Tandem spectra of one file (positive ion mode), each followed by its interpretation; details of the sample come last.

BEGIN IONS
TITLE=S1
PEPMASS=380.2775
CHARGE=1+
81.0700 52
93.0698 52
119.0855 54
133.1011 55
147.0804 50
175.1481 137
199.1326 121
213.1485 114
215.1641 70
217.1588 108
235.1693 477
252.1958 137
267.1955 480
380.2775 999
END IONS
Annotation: Ion formula probably C20H39NNaO4+. Another ion of the same compound would help confirm this. RT = 10.6 min.
Peaks: m/z 380.2775 C20H39NNaO4+ precursor | m/z 267.1955 C16H27O3+ | m/z 252.1958 C15H26NO2+ | m/z 215.1641 C12H23O3+ | m/z 213.1485 C12H21O3+ | m/z 199.1326 C11H19O3+ | m/z 175.1481 C13H19+ | m/z 147.0804 C10H11O+ | m/z 133.1011 C10H13+ | m/z 119.0855 C9H11+ | m/z 93.0698 C7H9+ | m/z 81.0700 C6H9+

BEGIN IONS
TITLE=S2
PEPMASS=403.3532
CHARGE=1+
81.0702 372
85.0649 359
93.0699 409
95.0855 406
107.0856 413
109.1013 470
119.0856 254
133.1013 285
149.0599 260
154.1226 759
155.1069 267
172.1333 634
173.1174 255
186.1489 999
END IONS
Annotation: Ion formula probably C22H47N2O4+. Another ion of the same compound would help confirm this. RT = 10.6 min.
Peaks: m/z 186.1489 C10H20NO2+ | m/z 173.1174 C9H17O3+ | m/z 172.1333 C9H18NO2+ | m/z 155.1069 C9H15O2+ | m/z 154.1226 C9H16NO+ | m/z 149.0599 C9H9O2+ | m/z 133.1013 C10H13+ | m/z 119.0856 C9H11+ | m/z 109.1013 C8H13+ | m/z 107.0856 C8H11+ | m/z 95.0855 C7H11+ | m/z 93.0699 C7H9+ | m/z 85.0649 C5H9O+ | m/z 81.0702 C6H9+

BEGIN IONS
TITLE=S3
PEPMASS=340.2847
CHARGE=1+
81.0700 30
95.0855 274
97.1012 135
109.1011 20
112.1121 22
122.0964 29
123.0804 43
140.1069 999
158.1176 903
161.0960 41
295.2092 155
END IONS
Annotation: Likely formula C20H37NO3 ([M+H]+, ion C20H38NO3+). RT = 10.6 min.
Peaks: m/z 161.0960 C11H13O+ | m/z 158.1176 C8H16NO2+ | m/z 140.1069 C8H14NO+ | m/z 123.0804 C8H11O+ | m/z 97.1012 C7H13+ | m/z 95.0855 C7H11+

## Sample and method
Source given for the study: environmental samples
Acquired on: Q Exactive
Study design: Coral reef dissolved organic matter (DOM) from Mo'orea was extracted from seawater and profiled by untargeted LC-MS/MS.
Method: Q Exactive LC-MS/MS, PPL extract
Material: seawater DOM (PPL extract)
Setting: coral reef, Mo'orea
Dataset: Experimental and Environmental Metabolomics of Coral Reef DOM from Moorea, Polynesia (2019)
